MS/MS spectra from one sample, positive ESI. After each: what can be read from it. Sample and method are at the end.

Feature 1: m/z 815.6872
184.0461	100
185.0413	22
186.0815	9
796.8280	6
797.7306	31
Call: Tentative composition C47H94N2O6P+. The selected precursor is its M+2 isotope peak. tR 23.0 min.

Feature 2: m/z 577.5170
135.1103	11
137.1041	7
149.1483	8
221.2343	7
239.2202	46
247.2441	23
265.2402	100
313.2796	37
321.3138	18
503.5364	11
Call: Tentative composition C37H69O4+. A better scan would help confirm this. Some main peaks are unassigned, so the spectrum may be mixed. tR 23.1 min.

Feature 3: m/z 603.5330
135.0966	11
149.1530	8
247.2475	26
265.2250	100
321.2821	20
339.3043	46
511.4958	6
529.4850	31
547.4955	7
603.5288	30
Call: Tentative composition C39H71O4+. A better scan would help confirm this. Some main peaks are unassigned, so the spectrum may be mixed. tR 23.2 min.

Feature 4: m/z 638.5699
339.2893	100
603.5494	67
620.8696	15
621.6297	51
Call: Likely formula C39H72O5 ([M+NH4]+, ion C39H76NO5+). Some main peaks are unassigned, so the spectrum may be mixed. tR 23.3 min.

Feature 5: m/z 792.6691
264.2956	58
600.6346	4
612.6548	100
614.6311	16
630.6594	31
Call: The ion is C48H90NO7+. A better scan would help confirm this. tR 23.3 min.

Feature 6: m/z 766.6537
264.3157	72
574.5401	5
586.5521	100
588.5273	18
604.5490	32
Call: Likely formula C46H89NO8 ([M+H-H2O]+, ion C46H88NO7+). A better scan would help confirm this. Confidence 0.92. tR 23.3 min.

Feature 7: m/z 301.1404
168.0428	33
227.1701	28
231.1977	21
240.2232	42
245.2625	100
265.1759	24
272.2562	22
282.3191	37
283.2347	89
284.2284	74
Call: Tentative composition C16H22NaO4+. A better scan would help confirm this. tR 23.5 min.

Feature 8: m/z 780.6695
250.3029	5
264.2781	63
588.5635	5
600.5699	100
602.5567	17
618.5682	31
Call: Likely formula C47H91NO8 ([M+H-H2O]+, ion C47H90NO7+). Likely class: Sphingolipids. A better scan would help confirm this. Confidence 0.92. tR 23.8 min.

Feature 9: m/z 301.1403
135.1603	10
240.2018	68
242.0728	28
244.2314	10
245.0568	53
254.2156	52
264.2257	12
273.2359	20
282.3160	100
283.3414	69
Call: Tentative composition C16H22NaO4+. A better scan would help confirm this. tR 23.8 min.

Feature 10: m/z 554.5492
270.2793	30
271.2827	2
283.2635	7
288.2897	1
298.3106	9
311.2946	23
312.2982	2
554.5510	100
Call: Tentative composition C35H72NO3+. A better scan would help confirm this. Confidence 0.80. tR 23.8 min.

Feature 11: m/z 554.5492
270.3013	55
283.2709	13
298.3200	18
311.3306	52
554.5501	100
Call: Tentative composition C35H72NO3+. A better scan would help confirm this. tR 23.9 min.

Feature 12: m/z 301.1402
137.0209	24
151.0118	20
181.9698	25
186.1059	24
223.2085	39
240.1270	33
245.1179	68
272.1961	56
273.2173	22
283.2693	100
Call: Tentative composition C16H22NaO4+. A better scan would help confirm this. tR 24.0 min.

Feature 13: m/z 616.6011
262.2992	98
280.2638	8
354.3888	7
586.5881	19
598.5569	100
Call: The ion is C41H78NO2+. A better scan would help confirm this. Some main peaks are unassigned, so the spectrum may be mixed. tR 24.0 min.

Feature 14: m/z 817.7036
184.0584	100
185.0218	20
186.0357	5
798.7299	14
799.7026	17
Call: Tentative composition C47H96N2O6P+. The selected precursor is its M+2 isotope peak. tR 24.0 min.

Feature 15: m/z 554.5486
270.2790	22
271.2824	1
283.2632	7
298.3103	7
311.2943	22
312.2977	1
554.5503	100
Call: Tentative composition C35H72NO3+. A better scan would help confirm this. Confidence 0.86. tR 24.1 min.

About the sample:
Species: Homo sapiens
Method: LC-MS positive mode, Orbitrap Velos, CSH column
Extract: modified Folch chloroform/methanol
Material: plasma
Data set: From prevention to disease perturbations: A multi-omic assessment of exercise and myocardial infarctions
